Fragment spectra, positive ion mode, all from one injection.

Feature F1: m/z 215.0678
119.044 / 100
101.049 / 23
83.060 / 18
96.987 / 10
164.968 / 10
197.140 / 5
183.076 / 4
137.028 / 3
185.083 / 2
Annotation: Ion formula probably C11H12NaO3+. This scan alone may not settle the call. Much of the strong signal is not assigned to this ion. RT = 139 s

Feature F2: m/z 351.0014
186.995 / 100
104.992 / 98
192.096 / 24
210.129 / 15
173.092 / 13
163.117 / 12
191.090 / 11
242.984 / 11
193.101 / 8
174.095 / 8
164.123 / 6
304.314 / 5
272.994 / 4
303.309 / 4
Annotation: Likely salt cluster ion: C8H12O8Na5+. (p = 0.97). RT = 161 s

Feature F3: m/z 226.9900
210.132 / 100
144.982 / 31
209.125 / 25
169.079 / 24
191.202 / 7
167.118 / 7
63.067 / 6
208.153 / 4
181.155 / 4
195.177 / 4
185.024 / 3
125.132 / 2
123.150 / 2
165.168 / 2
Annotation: Likely inorganic or metal-containing ion. This scan alone may not settle the call. (p = 0.78). RT = 168 s

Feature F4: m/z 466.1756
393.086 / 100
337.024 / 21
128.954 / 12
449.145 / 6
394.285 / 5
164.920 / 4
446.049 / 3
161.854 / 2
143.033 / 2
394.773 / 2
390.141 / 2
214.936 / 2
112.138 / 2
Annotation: Formula candidates: C28H24N3O4+ (score 0.22, explains 45%). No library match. RT = 173 s

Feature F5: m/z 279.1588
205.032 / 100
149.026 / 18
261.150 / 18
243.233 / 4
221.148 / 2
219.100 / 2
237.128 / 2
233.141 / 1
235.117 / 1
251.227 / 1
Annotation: Likely formula C16H22O4 ([M+H]+, ion C16H23O4+). Much of the strong signal is not assigned to this ion. RT = 190 s

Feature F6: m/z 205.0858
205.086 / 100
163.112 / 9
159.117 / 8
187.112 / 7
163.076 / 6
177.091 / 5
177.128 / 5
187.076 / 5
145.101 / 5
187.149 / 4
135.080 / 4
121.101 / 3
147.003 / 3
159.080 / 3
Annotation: Ion formula probably C12H13O3+. This scan alone may not settle the call. RT = 194 s

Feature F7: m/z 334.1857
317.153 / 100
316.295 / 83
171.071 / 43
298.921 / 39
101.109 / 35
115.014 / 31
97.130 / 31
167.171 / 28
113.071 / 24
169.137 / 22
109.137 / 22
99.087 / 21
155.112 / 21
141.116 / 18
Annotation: Composition C15H28NO7+; not identified further. This scan alone may not settle the call. Much of the strong signal is not assigned to this ion. RT = 208 s

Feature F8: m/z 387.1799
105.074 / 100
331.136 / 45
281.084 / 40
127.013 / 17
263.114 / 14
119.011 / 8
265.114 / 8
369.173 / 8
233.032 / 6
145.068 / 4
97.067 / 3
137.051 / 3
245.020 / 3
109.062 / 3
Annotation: Ion formula probably C22H27O6+. This scan alone may not settle the call. Much of the strong signal is not assigned to this ion. RT = 215 s

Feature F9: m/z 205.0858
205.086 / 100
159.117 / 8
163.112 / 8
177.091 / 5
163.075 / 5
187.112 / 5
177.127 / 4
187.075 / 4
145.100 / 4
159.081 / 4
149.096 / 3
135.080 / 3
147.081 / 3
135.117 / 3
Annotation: Ion formula probably C12H13O3+. RT = 221 s

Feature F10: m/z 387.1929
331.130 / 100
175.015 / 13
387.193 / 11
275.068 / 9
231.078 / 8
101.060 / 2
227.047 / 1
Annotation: Mass differences fit C4H8 to 331.130. Formula candidates: C19H32O6P+ (score 0.58, explains 100%). If C19H32O6P+: peaks explained: 331.130 C15H24O6P+, 275.068 C11H16O6P+, 231.078 C10H16O4P+, 175.015 C6H8O4P+. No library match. RT = 230 s

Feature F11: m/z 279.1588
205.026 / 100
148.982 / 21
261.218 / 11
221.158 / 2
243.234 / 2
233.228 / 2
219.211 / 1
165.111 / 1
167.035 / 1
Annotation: Composition C16H23O4+; not identified further. This scan alone may not settle the call. Much of the strong signal is not assigned to this ion. RT = 233 s

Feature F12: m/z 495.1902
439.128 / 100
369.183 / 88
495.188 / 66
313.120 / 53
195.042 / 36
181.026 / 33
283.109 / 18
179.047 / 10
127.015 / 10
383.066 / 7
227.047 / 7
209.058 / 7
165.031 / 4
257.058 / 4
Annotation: Mass differences fit C4H8 to 439.128. Formula candidates: C21H37O9P2+ (score 0.85, explains 98%). Top candidate: [M+H]+ of C21H36O9P2. If C21H37O9P2+: peaks explained: 439.128 C17H29O9P2+, 383.066 C13H21O9P2+, 369.183 C19H30O5P+, 313.120 C15H22O5P+, 283.109 C14H20O4P+, 227.047 C10H12O4P+, 209.058 C7H14O5P+, 195.042 C6H12O5P+, 181.026 C5H10O5P+, 179.047 C6H12O4P+, 165.031 C5H10O4P+, 127.015 C2H8O4P+. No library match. RT = 234 s

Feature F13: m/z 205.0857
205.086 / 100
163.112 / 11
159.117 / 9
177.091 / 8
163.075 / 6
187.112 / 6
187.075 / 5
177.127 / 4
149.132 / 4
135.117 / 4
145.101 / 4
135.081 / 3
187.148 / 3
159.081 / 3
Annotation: Ion formula probably C12H13O3+. RT = 242 s

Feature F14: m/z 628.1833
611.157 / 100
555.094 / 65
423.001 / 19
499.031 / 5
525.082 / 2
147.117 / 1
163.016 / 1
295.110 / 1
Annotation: Mass differences fit NH3 to 611.157. Formula candidates: C22H34N3O18+ (score 0.66, explains 96%). If C22H34N3O18+: fragment formulas: 611.157 C22H31N2O18+, 555.094 C18H23N2O18+, 499.031 C14H15N2O18+, 423.001 C8H11N2O18+. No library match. RT = 247 s

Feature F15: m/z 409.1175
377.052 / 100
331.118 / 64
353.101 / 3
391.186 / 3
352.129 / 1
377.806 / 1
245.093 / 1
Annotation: Likely metal adduct ion. This scan alone may not settle the call. (p = 0.79). RT = 257 s

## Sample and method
Source: Homo sapiens
Mass spectrometer: LTQ Velos ETD
Method: LC-MS/MS lipidomics, positive mode
Clinical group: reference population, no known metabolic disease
Material: cerebrospinal fluid
Title: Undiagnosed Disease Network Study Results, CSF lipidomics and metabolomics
